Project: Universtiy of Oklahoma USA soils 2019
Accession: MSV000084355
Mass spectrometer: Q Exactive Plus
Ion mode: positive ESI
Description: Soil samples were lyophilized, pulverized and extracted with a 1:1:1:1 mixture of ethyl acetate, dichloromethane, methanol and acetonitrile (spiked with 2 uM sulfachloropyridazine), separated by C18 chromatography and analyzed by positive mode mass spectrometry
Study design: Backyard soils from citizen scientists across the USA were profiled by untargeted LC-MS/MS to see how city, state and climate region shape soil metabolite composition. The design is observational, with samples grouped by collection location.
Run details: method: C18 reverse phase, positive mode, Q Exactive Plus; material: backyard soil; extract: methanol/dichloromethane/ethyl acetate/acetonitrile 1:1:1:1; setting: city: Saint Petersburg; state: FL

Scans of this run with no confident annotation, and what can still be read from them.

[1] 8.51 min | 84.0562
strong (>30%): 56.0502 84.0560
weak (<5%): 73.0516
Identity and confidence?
Ion formula probably C3H6N3+. A better scan would help confirm this.

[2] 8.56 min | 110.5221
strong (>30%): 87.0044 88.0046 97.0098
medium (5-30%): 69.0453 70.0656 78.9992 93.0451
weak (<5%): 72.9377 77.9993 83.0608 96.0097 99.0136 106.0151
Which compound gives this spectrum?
No annotation.

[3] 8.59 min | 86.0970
strong (>30%): 86.0969 [precursor]
medium (5-30%): 58.0659 [C3H8N+ (C2H4 lost)] 69.0339 69.0706 [C5H9+ (NH3 lost)]
weak (<5%): 82.9758
Best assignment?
Ion C5H12N+, likely [M+H]+ of C5H11N; structure open. (p = 0.89).
Chance of each structure for C5H11N [M+H]+: Piperidine, C1CCNCC1 0.40 | 3-methylbutan-1-imine, CC(C)CC=N 0.10 | 2-methylbutan-1-imine, CCC(C)C=N 0.04 | other 0.46

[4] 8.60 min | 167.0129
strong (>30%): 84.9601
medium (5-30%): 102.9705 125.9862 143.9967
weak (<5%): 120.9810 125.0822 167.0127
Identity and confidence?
Reads as inorganic or metal-containing ion. (p = 0.80)

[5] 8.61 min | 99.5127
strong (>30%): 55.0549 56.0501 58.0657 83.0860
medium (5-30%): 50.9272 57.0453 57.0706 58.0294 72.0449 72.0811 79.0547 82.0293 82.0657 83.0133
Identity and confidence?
Not annotated.

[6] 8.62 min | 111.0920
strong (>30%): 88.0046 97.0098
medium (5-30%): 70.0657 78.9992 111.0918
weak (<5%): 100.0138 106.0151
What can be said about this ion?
Composition C6H11N2+; not identified further. A better scan would help confirm this. Much of the strong signal is not assigned to this ion.

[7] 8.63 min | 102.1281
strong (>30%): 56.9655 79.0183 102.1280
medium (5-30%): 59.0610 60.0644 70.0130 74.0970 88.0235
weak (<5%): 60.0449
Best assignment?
Composition C6H16N+; not identified further. A better scan would help confirm this. Much of the strong signal is not assigned to this ion.

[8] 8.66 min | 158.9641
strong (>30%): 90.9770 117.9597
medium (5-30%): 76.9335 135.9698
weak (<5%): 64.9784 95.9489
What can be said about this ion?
Reads as inorganic or metal-containing ion. (p = 0.80)
